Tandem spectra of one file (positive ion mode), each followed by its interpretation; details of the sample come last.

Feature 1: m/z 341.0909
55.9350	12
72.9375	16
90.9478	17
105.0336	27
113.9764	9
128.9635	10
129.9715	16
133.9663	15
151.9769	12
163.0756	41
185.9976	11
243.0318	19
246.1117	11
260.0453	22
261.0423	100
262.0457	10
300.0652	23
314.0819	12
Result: Likely iron adduct ion: FeC14H23NO5+. Retention time: 194 s.

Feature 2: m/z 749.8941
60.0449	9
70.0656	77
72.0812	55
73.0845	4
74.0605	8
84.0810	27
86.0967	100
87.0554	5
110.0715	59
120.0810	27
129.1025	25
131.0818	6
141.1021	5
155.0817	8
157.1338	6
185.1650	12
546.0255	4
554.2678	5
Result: Fragments with one fitting formula: 157.1338 C8H17N2O+, 155.0817 C7H11N2O2+, 141.1021 C7H13N2O+, 131.0818 C5H11N2O2+, 129.1025 C6H13N2O+, 120.0810 C8H10N+, 110.0715 C5H8N3+, 86.0967 C5H12N+, 84.0810 C5H10N+, 74.0605 C3H8NO+, 72.0812 C4H10N+, 70.0656 C4H8N+, 60.0449 C2H6NO+. Commonly read as 120.0810 (phenylalanine immonium), 110.0715 (histidine immonium), 86.0967 (leucine or isoleucine immonium), though other structures fit. Retention time: 215 s.

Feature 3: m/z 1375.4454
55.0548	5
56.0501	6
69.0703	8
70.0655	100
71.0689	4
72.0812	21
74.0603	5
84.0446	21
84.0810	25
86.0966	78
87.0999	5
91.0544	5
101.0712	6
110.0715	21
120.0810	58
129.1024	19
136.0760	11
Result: Fragments with one fitting formula: 136.0760 C8H10NO+, 129.1024 C6H13N2O+, 120.0810 C8H10N+, 110.0715 C5H8N3+, 101.0712 C4H9N2O+, 91.0544 C7H7+, 86.0966 C5H12N+, 84.0810 C5H10N+, 84.0446 C4H6NO+, 74.0603 C3H8NO+, 72.0812 C4H10N+, 70.0655 C4H8N+, 69.0703 C5H9+, 56.0501 C3H6N+, 55.0548 C4H7+. Commonly read as 120.0810 (phenylalanine immonium), 110.0715 (histidine immonium), 86.0966 (leucine or isoleucine immonium), though other structures fit. Retention time: 225 s.

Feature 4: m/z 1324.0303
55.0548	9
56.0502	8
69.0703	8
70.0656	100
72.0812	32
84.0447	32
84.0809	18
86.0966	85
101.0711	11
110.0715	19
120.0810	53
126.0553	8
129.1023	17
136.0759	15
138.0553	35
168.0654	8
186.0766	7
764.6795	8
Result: Fragments with one fitting formula: 168.0654 C8H10NO3+, 138.0553 C7H8NO2+, 136.0759 C8H10NO+, 129.1023 C6H13N2O+, 126.0553 C6H8NO2+, 120.0810 C8H10N+, 110.0715 C5H8N3+, 101.0711 C4H9N2O+, 86.0966 C5H12N+, 84.0809 C5H10N+, 84.0447 C4H6NO+, 72.0812 C4H10N+, 70.0656 C4H8N+, 69.0703 C5H9+, 55.0548 C4H7+. Commonly read as 136.0759 (tyrosine immonium), 120.0810 (phenylalanine immonium), 110.0715 (histidine immonium), though other structures fit. Retention time: 235 s.

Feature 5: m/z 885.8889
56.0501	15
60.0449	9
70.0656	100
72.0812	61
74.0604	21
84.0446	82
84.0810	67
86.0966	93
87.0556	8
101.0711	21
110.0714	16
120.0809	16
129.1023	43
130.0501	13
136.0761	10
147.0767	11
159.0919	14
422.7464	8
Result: Fragments with one fitting formula: 159.0919 C10H11N2+, 147.0767 C5H11N2O3+, 136.0761 C8H10NO+, 130.0501 C5H8NO3+, 129.1023 C6H13N2O+, 120.0809 C8H10N+, 110.0714 C5H8N3+, 101.0711 C4H9N2O+, 87.0556 C3H7N2O+, 86.0966 C5H12N+, 84.0810 C5H10N+, 84.0446 C4H6NO+, 74.0604 C3H8NO+, 72.0812 C4H10N+, 70.0656 C4H8N+, 60.0449 C2H6NO+, 56.0501 C3H6N+. Commonly read as 120.0809 (phenylalanine immonium), 110.0714 (histidine immonium), 86.0966 (leucine or isoleucine immonium), though other structures fit. Retention time: 246 s.

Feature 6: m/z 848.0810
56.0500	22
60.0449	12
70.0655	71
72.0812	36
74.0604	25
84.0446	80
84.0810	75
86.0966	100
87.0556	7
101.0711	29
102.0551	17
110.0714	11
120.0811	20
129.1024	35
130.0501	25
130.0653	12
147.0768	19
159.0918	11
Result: Fragments with one fitting formula: 159.0918 C10H11N2+, 147.0768 C5H11N2O3+, 130.0653 C9H8N+, 130.0501 C5H8NO3+, 129.1024 C6H13N2O+, 120.0811 C8H10N+, 110.0714 C5H8N3+, 102.0551 C4H8NO2+, 101.0711 C4H9N2O+, 87.0556 C3H7N2O+, 86.0966 C5H12N+, 84.0810 C5H10N+, 84.0446 C4H6NO+, 74.0604 C3H8NO+, 72.0812 C4H10N+, 70.0655 C4H8N+, 60.0449 C2H6NO+, 56.0500 C3H6N+. Commonly read as 120.0811 (phenylalanine immonium), 86.0966 (leucine or isoleucine immonium), 84.0810 (lysine or pipecolate immonium), though other structures fit. Retention time: 263 s.

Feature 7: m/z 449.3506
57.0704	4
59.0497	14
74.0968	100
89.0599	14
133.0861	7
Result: Fragments with one fitting formula: 133.0861 C6H13O3+, 89.0599 C4H9O2+, 74.0968 C4H12N+, 59.0497 C3H7O+. Retention time: 273 s.

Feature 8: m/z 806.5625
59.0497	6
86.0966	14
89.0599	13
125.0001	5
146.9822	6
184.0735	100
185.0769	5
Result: Fragments with one fitting formula: 89.0599 C4H9O2+, 86.0966 C5H12N+, 59.0497 C3H7O+. Retention time: 325 s.

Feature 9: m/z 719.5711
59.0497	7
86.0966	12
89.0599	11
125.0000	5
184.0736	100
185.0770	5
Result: C39H80N2O7P+; most likely C39H79N2O7P as [M+H]+. No structure assigned. Retention time: 401 s.
Annotated peaks: 184.0736: C5H15NO4P+; 125.0000: C2H6O4P+; 86.0966: C5H12N+; 59.0497: C3H7O+

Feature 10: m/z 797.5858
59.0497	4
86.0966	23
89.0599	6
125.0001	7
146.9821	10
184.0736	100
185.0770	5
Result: Fragments with one fitting formula: 89.0599 C4H9O2+, 86.0966 C5H12N+. Retention time: 415 s.

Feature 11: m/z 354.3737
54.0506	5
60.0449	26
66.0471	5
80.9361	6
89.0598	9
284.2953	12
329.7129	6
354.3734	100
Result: Ion formula probably C23H48NO+. Retention time: 457 s.
Annotated peaks: 354.3734: precursor; 284.2953: C18H38NO+ (loss of C5H10); 60.0449: C2H6NO+
Possible structures for C23H47NO [M+H]+ (probability): N-pentan-3-yloctadecanamide, CCCCCCCCCCCCCCCCCC(=O)NC(CC)CC (9%); amylamine-C18:0, CCCCCCCCCCCCCCCCCC(=O)NCCCCC (4%); N-(3-methylbutyl)octadecanamide, CCCCCCCCCCCCCCCCCC(=O)NCCC(C)C (3%); something else (84%)

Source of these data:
Sample origin: Mus musculus
Acquired on: Q Exactive
Study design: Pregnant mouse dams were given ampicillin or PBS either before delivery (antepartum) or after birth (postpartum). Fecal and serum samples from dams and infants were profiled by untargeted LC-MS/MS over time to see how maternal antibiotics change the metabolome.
Method: C18 positive mode DDA Q Exactive
Material: serum
Study: Maternal Infant Mouse Antibiotics
Keywords: antibiotics, milk
